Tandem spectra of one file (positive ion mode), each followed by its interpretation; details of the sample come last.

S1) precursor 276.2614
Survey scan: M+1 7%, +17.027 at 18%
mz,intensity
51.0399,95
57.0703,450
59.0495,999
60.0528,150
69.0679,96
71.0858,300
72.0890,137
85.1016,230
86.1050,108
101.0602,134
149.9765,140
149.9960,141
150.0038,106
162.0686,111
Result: Ion C16H35O3+, likely [M+H]+ of C16H34O3; structure open. What was isolated is the M+1 isotope of that ion. Retention 2.0 min. Collision energy 35.

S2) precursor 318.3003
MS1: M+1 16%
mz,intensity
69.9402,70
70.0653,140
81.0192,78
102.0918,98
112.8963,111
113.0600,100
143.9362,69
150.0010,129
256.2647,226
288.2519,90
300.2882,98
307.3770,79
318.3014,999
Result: Ion formula C18H40NO3+; adduct and structure open. Retention 2.0 min. Collision energy 35.

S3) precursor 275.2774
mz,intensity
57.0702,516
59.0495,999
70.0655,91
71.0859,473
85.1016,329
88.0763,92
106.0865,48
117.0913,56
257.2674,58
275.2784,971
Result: Ion formula C16H36NO2+; adduct and structure open. What was isolated is the M+1 isotope of that ion. The spectrum may be mixed. Retention 2.0 min. Collision energy 35.

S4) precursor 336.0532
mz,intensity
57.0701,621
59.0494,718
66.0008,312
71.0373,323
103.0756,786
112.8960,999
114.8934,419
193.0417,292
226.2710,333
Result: Tentative composition C11H15KN5O3S+. Another ion of the same compound would help confirm this. Retention 2.0 min. Collision energy 35.
Annotated peaks: 57.0701 C4H9+; 59.0494 C3H7O+; 103.0756 C5H11O2+; 193.0417 C7H7N5S+•

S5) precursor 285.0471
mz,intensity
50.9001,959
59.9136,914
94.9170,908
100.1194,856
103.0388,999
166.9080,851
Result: Reads as inorganic or metal-containing ion. Retention 2.1 min. Collision energy 35.

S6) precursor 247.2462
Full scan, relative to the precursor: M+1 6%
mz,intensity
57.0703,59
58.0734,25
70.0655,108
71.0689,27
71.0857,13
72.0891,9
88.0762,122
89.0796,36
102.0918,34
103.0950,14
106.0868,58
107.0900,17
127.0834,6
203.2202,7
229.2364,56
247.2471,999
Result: Ion formula C14H32NO2+; adduct and structure open. What was isolated is the M+1 isotope of that ion. Retention 2.0 min. Collision energy 35.

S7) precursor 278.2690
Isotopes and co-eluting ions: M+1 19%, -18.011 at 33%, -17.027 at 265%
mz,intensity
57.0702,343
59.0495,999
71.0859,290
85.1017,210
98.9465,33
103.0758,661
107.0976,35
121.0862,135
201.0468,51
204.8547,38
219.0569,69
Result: Tentatively 1-[2-(2-methoxyethoxy)ethoxy]decane, CCCCCCCCCCOCCOCCOC or a related isomer (C15H32O3, [M+NH4]+). Class: Organooxygen compounds. Retention 2.0 min. Collision energy 35.
Candidates for C15H32O3 [M+NH4]+, with the chance of each: 0.52 1-[2-(2-methoxyethoxy)ethoxy]decane, CCCCCCCCCCOCCOCCOC; 0.04 2-(1-decoxypropan-2-yloxy)ethanol, CCCCCCCCCCOCC(C)OCCO; 0.44 something else
Annotated peaks: 57.0702 C4H9+; 59.0495 C3H7O+; 71.0859 C5H11+; 85.1017 C6H13+; 103.0758 C5H11O2+; 121.0862 C5H13O3+

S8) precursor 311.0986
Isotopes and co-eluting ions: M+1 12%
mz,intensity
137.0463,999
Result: Tentative composition C12H15N4O6+. Retention 2.0 min. Collision energy 35.
Candidates for C12H14N4O6 [M+H]+, with the chance of each: 0.16 CC(=O)OCC1OC(n2cnc3c(=O)[nH]cnc32)C(O)C1O; 0.84 something else
Annotated peaks: 137.0463 C5H5N4O+

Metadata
Organism or sample type: Vibrio cholerae
Acquired on: Thermo Fusion Orbitrap
Study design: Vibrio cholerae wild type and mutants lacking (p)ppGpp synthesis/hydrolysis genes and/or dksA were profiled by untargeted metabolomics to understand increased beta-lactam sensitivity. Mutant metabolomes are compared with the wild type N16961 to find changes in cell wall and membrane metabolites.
Method: hilic pos
Material: bacterial cells
Strain: N16961 background
Dataset: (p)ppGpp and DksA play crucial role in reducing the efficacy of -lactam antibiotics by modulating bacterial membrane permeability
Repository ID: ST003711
